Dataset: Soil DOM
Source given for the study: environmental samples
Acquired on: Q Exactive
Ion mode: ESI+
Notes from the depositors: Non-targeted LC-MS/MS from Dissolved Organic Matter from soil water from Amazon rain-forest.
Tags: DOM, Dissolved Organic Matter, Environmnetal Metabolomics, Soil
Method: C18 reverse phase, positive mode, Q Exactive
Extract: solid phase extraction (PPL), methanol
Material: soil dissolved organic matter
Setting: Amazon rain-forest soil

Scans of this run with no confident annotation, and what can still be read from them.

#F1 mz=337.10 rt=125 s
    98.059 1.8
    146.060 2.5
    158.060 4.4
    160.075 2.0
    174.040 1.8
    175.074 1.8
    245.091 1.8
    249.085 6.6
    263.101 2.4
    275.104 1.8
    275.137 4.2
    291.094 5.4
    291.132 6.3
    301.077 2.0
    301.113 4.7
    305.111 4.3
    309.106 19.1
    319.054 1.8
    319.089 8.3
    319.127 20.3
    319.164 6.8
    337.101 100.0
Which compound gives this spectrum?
Likely metal adduct ion.

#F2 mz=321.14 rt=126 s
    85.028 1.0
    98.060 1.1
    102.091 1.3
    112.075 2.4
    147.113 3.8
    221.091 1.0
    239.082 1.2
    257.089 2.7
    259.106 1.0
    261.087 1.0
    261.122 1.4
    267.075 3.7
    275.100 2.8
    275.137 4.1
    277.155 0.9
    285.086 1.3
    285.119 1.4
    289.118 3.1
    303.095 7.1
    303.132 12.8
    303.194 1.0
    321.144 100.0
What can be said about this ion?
Fragments with one fitting formula: 112.075 C6H10NO+, 102.091 C5H12NO+, 98.060 C5H8NO+, 85.028 C4H5O2+. No confident formula. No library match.

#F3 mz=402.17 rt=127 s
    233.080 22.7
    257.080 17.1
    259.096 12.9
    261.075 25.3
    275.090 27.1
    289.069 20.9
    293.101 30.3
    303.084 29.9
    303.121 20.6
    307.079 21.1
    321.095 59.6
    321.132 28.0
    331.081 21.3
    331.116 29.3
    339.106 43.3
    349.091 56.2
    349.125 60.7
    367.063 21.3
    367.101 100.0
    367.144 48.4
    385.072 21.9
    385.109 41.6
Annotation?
Probably not a sample metabolite as such: calcium adduct ion, CaC18H33NO4Cl+.

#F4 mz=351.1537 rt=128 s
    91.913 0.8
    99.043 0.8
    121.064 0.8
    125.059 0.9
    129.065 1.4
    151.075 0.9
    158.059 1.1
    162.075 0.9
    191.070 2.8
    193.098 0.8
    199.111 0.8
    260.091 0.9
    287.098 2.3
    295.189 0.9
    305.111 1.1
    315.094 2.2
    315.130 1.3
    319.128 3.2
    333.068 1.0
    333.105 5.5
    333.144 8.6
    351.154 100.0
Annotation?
Fragments with one fitting formula: 129.065 C5H9N2O2+, 125.059 C7H9O2+, 121.064 C8H9O+, 99.043 C5H7O2+. No confident formula. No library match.

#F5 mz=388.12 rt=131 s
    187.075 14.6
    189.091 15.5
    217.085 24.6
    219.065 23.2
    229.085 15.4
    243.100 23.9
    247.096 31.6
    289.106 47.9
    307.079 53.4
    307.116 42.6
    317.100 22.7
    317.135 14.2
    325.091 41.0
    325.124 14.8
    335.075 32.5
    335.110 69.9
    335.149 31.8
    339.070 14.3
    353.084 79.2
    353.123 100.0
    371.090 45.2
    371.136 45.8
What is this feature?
No confident formula. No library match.

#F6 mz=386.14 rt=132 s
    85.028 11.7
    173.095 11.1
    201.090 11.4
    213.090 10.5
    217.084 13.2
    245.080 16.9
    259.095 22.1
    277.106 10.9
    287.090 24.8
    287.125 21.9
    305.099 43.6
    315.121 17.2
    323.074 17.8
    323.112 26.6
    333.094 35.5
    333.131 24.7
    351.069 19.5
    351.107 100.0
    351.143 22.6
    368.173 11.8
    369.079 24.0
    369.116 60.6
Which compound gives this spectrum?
Fragments with one fitting formula: 85.028 C4H5O2+. No confident formula. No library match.

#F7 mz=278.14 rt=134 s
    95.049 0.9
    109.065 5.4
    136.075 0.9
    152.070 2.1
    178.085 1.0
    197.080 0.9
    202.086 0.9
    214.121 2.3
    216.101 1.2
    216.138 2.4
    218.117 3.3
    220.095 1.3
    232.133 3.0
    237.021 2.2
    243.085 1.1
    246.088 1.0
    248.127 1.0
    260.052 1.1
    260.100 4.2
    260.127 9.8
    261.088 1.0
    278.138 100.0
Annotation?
Fragments with one fitting formula: 136.075 C8H10NO+, 109.065 C7H9O+, 95.049 C6H7O+. No confident formula. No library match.

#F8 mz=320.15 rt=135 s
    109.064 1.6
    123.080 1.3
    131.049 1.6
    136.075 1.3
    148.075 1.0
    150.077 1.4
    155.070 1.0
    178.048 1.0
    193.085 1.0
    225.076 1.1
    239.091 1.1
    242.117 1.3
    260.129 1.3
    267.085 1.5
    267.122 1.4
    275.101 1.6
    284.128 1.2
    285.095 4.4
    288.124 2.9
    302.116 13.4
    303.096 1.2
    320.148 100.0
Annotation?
Fragments with one fitting formula: 155.070 C8H11O3+, 150.077 C6H8N5+, 136.075 C8H10NO+, 123.080 C8H11O+, 109.064 C7H9O+. No confident formula. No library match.

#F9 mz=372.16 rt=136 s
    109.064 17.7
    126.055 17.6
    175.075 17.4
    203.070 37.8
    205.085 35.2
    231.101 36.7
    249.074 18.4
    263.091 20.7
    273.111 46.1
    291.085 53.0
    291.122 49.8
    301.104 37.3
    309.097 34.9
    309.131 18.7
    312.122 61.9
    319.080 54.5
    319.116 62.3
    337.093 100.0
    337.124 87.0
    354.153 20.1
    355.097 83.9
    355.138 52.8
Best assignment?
Probably not a sample metabolite as such: calcium adduct ion, CaC17H31NO3Cl+.

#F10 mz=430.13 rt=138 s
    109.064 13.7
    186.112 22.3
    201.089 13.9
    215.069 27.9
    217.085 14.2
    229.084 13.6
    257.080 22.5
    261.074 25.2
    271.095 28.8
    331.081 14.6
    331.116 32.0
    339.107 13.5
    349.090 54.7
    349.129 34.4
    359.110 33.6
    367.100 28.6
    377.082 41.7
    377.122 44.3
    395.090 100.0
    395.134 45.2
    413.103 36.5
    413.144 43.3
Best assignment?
Fragments with one fitting formula: 109.064 C7H9O+. No confident formula. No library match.

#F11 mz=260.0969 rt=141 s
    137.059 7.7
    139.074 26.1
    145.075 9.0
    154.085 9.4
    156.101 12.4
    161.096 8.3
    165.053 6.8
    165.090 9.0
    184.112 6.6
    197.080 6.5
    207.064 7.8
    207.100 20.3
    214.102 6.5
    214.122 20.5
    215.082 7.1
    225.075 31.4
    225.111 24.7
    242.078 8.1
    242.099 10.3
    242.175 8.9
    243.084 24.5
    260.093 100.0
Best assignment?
Fragments with one fitting formula: 145.075 C9H9N2+. No confident formula. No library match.

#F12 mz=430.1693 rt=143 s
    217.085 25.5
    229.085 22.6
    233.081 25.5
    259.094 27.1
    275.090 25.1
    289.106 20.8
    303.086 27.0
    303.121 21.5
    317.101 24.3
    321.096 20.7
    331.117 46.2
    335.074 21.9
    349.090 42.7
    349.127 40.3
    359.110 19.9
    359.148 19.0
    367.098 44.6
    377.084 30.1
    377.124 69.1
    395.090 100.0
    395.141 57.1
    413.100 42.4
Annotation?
No confident formula. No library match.

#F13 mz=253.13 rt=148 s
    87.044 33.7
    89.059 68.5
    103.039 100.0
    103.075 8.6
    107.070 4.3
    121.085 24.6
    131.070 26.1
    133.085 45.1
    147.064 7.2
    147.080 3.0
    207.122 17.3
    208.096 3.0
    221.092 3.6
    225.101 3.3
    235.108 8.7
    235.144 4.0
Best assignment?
Fragments with one fitting formula: 133.085 C6H13O3+, 131.070 C6H11O3+, 121.085 C5H13O3+, 103.075 C5H11O2+, 103.039 C4H7O3+, 89.059 C4H9O2+, 87.044 C4H7O2+. No confident formula. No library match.

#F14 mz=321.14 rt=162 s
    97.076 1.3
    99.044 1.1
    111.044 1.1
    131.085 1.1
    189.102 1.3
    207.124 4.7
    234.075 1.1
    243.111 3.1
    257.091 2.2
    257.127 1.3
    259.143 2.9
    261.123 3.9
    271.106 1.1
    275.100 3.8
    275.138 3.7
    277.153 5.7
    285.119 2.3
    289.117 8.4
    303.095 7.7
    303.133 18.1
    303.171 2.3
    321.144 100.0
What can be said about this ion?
Probably not a sample metabolite as such: calcium adduct ion, CaC11H27N3O3S+.

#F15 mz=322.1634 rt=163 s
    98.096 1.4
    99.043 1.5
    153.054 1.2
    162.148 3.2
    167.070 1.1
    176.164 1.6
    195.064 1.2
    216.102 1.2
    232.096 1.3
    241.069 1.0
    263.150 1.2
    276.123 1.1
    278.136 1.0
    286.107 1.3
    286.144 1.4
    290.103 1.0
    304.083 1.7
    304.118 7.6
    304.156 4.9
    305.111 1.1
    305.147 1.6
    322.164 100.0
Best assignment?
Fragments with one fitting formula: 167.070 C9H11O3+, 162.148 C8H20NO2+, 153.054 C8H9O3+, 99.043 C5H7O2+, 98.096 C6H12N+. No confident formula. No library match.

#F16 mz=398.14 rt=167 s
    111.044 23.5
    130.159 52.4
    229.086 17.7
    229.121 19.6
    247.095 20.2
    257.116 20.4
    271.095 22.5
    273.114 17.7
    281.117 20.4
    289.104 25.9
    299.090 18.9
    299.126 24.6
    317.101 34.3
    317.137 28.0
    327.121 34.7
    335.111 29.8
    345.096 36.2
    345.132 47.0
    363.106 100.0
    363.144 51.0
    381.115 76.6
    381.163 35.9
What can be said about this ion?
Fragments with one fitting formula: 130.159 C8H20N+, 111.044 C6H7O2+. No confident formula. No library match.

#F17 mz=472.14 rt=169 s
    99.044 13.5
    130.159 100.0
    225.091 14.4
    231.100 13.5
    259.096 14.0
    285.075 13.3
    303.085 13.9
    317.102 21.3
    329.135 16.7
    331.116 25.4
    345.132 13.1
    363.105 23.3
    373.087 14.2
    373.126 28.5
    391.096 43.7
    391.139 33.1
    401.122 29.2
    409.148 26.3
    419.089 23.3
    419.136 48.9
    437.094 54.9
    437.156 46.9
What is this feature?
Fragments with one fitting formula: 130.159 C8H20N+, 99.044 C5H7O2+. No confident formula. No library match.

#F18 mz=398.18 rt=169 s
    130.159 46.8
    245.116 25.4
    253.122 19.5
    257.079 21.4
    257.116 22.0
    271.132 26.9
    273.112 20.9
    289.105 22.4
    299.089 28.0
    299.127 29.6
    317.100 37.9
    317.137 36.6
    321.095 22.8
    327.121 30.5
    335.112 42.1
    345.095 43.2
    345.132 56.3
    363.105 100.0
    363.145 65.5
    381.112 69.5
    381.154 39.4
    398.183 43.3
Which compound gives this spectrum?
Fragments with one fitting formula: 130.159 C8H20N+. No confident formula. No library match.

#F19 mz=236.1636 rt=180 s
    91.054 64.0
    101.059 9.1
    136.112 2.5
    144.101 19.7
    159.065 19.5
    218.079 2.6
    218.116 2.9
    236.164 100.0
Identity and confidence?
Fragments with one fitting formula: 144.101 C7H14NO2+, 101.059 C5H9O2+, 91.054 C7H7+. No confident formula. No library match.

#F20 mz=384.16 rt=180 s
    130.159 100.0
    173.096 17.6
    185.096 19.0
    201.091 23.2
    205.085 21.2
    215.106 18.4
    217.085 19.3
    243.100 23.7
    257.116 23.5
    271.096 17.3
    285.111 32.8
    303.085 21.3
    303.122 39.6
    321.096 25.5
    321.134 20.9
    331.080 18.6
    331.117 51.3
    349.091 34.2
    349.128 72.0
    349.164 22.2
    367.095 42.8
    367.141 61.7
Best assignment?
Fragments with one fitting formula: 130.159 C8H20N+. No confident formula. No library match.

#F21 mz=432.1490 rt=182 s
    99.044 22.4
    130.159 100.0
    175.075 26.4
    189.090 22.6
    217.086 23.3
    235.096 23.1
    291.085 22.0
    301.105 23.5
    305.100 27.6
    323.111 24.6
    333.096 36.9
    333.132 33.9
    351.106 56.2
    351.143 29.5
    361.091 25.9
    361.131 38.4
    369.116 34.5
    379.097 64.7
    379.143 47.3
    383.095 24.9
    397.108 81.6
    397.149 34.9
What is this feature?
Fragments with one fitting formula: 130.159 C8H20N+, 99.044 C5H7O2+. No confident formula. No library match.

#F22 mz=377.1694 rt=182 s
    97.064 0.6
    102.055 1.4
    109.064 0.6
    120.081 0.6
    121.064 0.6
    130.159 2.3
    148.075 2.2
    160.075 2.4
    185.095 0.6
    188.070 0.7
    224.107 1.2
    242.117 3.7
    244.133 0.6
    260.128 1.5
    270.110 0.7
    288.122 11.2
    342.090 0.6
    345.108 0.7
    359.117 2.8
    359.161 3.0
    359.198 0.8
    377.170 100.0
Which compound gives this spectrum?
Fragments with one fitting formula: 130.159 C8H20N+, 121.064 C8H9O+, 120.081 C8H10N+, 109.064 C7H9O+, 102.055 C4H8NO2+, 97.064 C6H9O+. No confident formula. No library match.
